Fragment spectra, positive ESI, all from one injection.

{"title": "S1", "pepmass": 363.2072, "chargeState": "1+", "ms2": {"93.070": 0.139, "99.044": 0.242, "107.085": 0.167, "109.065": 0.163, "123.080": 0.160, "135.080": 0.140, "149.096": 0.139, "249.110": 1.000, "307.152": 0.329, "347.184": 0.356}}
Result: Fragments with one fitting formula: 149.096 C10H13O+, 109.065 C7H9O+, 107.085 C8H11+, 99.044 C5H7O2+, 93.070 C7H9+. No formula scored well. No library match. Eluted at 3.6 min.

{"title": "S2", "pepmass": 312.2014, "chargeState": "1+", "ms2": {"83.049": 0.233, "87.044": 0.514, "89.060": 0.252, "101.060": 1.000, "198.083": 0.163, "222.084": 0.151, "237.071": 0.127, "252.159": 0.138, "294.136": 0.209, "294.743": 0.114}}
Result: C13H30NO7+; most likely C13H26O7 as [M+NH4]+. No structure assigned. A better scan would help confirm this. Eluted at 2.0 min.
Peaks:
  101.060 = C5H9O2+
  89.060 = C4H9O2+
  87.044 = C4H7O2+
  83.049 = C5H7O+
Chance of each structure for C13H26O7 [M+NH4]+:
  CC(=O)COCCOCCOCCOCCOCCO 0.21
  none of these 0.79

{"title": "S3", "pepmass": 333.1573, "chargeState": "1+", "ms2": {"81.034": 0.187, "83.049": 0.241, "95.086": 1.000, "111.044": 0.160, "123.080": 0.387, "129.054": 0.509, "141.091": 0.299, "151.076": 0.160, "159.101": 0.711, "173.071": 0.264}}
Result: Tentative composition C16H21N4O4+. Eluted at 2.4 min.
Peaks:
  173.071 = C10H9N2O+
  159.101 = C8H15O3+
  151.076 = C9H11O2+
  141.091 = C8H13O2+
  129.054 = C6H9O3+
  111.044 = C6H7O2+
  95.086 = C7H11+
  83.049 = C5H7O+
  81.034 = C5H5O+

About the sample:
Source given for the study: Homo sapiens
Mass spectrometer: Q Exactive
Setting: house
Material: surface swab
Extract: ethanol
Project: Homechem LCMS data
